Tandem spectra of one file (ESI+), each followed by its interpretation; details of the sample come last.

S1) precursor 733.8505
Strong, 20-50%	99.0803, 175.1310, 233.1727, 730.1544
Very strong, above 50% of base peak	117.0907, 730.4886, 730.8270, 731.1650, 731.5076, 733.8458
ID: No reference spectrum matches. Formula: undetermined. Small ions: 117.0907 C6H13O2+, 99.0803 C6H11O+. It comes off at 587 s.

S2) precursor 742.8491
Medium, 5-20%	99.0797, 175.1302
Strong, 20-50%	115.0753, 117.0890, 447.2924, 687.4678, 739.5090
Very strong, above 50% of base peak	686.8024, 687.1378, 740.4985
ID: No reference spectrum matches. Formula: undetermined. Small ions: 115.0753 C6H11O2+. It comes off at 586 s.

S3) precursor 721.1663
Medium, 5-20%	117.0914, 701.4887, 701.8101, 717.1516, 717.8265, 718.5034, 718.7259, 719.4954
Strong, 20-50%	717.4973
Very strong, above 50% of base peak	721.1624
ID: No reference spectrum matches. Formula: undetermined. Small ions: 117.0914 C6H13O2+. It comes off at 586 s.
